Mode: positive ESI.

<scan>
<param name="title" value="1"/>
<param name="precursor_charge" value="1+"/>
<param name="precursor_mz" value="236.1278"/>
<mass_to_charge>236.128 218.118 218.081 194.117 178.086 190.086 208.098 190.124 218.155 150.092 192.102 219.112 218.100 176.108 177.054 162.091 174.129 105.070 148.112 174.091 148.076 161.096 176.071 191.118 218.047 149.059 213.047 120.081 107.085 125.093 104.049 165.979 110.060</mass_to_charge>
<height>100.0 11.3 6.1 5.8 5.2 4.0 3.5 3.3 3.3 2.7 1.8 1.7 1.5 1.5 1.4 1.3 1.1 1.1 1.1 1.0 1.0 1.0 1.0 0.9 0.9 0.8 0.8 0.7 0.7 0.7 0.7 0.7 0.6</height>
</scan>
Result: Low-mass fragments fit 150.092 C9H12NO+, 148.112 C10H14N+, 120.081 C8H10N+, 110.060 C6H8NO+, 107.085 C8H11+, 105.070 C8H9+, 104.049 C7H6N+. It comes off at 1.9 min.

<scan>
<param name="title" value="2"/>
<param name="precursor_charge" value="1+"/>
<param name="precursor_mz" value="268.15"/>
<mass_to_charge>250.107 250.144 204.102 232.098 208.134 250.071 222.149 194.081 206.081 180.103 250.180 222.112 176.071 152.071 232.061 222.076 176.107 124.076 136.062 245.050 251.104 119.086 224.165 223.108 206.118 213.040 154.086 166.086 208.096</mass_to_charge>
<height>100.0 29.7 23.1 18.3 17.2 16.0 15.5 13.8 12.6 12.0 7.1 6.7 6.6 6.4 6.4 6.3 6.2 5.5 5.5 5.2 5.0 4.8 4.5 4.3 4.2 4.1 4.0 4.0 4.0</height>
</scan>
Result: Low-mass fragments fit 136.062 C5H6N5+. It comes off at 2.0 min.

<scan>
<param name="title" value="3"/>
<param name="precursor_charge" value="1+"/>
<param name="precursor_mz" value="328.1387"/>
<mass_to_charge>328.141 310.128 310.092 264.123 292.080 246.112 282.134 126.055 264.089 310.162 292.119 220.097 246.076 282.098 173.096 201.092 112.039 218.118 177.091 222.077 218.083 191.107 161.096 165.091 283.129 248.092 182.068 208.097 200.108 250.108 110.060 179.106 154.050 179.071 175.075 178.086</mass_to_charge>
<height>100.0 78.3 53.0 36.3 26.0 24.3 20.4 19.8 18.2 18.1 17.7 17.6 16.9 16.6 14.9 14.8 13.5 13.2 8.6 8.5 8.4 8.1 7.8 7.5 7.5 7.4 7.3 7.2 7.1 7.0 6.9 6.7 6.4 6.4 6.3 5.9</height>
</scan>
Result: Low-mass fragments fit 154.050 C7H8NO3+, 126.055 C6H8NO2+, 112.039 C5H6NO2+, 110.060 C6H8NO+. It comes off at 2.1 min.

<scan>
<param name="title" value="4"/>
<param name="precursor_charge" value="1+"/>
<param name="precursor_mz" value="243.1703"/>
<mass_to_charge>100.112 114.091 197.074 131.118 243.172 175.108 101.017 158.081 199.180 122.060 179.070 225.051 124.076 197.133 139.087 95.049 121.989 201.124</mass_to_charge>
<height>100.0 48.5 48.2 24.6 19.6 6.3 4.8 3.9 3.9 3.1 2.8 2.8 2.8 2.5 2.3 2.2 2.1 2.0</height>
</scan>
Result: Low-mass fragments fit 131.118 C6H15N2O+, 114.091 C6H12NO+, 100.112 C6H14N+. It comes off at 2.2 min.

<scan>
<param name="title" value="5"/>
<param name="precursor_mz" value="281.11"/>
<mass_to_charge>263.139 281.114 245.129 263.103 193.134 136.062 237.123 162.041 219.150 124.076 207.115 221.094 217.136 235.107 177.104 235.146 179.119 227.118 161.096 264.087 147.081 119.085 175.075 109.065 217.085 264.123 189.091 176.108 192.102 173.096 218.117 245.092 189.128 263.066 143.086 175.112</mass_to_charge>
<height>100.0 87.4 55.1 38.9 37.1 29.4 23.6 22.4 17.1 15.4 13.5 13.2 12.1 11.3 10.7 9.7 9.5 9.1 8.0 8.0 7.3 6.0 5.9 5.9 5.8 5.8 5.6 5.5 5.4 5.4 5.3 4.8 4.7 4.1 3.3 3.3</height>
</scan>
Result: Low-mass fragments fit 162.041 C6H4N5O+, 136.062 C5H6N5+, 124.076 C7H10NO+, 109.065 C7H9O+. It comes off at 2.3 min.

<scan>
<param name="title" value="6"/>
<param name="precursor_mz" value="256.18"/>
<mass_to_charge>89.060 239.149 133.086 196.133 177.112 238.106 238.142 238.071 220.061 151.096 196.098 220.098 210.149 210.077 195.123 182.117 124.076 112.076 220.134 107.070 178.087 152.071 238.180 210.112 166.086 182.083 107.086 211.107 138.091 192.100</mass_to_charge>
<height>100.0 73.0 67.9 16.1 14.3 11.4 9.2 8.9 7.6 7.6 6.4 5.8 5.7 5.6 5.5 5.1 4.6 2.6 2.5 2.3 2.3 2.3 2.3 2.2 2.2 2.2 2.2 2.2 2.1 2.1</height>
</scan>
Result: Unknown. It comes off at 2.4 min.

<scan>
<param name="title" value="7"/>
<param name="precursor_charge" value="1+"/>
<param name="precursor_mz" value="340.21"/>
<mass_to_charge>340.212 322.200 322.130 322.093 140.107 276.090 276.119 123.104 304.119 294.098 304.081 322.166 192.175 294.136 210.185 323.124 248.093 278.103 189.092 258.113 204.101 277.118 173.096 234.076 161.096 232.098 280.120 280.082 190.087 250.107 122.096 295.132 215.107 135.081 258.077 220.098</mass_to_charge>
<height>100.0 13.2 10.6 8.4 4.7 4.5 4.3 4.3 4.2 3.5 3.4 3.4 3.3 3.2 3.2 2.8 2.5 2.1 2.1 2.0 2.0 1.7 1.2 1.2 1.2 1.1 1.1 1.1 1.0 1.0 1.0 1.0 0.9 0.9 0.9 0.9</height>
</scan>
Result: Low-mass fragments fit 140.107 C8H14NO+, 135.081 C9H11O+, 122.096 C8H12N+. It comes off at 2.6 min.

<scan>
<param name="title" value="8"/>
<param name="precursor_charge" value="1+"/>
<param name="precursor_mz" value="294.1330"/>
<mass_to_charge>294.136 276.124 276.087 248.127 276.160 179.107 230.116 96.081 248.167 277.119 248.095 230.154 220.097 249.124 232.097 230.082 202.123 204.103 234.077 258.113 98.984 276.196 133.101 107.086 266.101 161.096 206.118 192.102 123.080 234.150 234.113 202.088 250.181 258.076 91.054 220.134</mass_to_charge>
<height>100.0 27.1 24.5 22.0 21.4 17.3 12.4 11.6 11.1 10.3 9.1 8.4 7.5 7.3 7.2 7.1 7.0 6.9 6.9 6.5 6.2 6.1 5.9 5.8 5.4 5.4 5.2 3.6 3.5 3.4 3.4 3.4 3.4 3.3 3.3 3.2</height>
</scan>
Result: Low-mass fragments fit 123.080 C8H11O+, 107.086 C8H11+, 96.081 C6H10N+, 91.054 C7H7+. It comes off at 2.7 min.

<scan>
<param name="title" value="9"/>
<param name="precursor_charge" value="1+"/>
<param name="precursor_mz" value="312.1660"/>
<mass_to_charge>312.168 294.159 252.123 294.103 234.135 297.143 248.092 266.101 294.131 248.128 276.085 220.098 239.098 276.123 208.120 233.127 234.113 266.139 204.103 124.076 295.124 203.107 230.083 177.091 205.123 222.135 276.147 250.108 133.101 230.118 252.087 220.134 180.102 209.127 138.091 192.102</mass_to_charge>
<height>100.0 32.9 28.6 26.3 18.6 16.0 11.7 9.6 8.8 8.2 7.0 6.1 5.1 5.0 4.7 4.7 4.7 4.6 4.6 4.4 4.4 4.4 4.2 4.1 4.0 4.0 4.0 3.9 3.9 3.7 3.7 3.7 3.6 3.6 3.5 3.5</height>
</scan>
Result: Unknown. It comes off at 3.0 min.

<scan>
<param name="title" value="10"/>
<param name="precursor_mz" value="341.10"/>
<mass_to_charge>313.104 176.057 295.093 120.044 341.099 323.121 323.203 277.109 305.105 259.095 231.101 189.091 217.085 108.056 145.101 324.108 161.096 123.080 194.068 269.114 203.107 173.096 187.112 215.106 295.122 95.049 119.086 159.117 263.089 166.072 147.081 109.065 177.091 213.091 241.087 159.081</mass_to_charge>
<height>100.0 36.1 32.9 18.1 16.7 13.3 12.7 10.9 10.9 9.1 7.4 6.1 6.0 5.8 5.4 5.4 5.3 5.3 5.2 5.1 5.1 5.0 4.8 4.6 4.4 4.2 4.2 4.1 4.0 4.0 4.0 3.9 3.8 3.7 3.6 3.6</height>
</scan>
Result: Low-mass fragments fit 108.056 C5H6N3+. It comes off at 3.1 min.

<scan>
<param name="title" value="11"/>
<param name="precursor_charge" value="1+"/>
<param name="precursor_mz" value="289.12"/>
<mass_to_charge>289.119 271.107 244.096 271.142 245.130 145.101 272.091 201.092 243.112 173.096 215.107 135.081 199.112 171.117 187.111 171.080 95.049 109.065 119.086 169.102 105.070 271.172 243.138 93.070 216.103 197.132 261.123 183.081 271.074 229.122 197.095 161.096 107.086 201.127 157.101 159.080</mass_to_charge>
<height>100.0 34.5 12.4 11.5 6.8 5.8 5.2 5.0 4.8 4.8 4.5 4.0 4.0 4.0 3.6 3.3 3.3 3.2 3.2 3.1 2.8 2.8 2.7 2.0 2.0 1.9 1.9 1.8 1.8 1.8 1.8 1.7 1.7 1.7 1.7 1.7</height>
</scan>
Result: Low-mass fragments fit 171.117 C13H15+, 169.102 C13H13+, 135.081 C9H11O+, 119.086 C9H11+, 109.065 C7H9O+, 105.070 C8H9+, 95.049 C6H7O+, 93.070 C7H9+. It comes off at 3.3 min.

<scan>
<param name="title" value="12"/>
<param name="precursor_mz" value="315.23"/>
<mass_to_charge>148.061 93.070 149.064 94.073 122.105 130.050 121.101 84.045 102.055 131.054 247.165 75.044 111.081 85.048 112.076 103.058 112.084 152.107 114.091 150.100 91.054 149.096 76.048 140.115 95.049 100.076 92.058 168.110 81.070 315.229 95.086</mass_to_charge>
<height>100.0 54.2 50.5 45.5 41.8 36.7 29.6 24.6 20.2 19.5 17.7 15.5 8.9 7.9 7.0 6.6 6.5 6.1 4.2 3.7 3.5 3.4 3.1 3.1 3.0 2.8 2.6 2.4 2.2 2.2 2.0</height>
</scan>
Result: Low-mass fragments fit 112.076 C6H10NO+, 111.081 C7H11O+, 102.055 C4H8NO2+, 93.070 C7H9+, 84.045 C4H6NO+, 75.044 C3H7O2+. It comes off at 3.7 min.

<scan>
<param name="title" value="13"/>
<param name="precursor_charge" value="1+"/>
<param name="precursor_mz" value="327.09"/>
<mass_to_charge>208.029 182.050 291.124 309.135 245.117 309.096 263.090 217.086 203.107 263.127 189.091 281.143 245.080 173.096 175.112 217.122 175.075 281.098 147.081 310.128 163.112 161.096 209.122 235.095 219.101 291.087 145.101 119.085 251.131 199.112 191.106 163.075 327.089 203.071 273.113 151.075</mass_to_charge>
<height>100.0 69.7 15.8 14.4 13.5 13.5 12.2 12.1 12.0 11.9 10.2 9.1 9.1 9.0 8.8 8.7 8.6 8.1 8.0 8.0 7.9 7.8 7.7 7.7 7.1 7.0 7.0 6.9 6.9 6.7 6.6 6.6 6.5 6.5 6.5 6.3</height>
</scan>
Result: Probably not a sample metabolite as such: calcium adduct ion, CaC17H19O4+. (p = 0.55). It comes off at 3.7 min.

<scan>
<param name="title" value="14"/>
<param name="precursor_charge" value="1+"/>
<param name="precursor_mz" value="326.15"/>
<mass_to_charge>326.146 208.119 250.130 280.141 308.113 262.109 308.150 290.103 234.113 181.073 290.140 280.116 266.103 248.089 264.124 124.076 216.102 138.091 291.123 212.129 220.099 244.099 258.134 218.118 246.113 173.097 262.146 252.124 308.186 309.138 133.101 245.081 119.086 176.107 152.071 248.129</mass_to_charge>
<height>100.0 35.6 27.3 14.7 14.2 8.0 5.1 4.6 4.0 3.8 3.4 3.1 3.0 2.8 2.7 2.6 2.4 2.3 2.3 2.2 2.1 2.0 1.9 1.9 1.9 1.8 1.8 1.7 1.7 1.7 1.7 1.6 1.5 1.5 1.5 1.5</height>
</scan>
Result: Low-mass fragments fit 138.091 C8H12NO+, 124.076 C7H10NO+. It comes off at 3.7 min.

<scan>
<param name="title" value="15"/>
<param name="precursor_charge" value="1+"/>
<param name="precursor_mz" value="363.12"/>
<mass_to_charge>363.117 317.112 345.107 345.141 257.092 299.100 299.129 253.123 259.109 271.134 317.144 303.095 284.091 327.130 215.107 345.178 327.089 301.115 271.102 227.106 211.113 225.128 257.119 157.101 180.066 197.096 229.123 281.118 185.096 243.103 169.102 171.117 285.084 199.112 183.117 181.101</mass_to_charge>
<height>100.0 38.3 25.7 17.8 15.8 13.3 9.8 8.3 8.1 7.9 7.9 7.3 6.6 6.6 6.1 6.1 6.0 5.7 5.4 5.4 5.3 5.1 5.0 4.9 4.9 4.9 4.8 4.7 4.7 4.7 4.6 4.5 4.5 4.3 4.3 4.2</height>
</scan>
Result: Low-mass fragments fit 171.117 C13H15+, 169.102 C13H13+. It comes off at 3.7 min.

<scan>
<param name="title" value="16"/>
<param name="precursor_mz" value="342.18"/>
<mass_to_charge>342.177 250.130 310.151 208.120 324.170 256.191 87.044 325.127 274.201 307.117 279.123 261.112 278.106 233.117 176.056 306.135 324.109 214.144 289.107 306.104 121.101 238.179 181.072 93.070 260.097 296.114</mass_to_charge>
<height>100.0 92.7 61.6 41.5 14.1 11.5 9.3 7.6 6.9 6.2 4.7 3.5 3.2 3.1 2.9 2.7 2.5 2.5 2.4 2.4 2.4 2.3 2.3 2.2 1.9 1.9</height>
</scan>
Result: Low-mass fragments fit 87.044 C4H7O2+. It comes off at 4.0 min.

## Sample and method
Source given for the study: environmental samples
Acquired on: Q Exactive
Material: seawater dissolved organic matter
Latitude and longitude as deposited: 34.85 N, 121.52 W
Method: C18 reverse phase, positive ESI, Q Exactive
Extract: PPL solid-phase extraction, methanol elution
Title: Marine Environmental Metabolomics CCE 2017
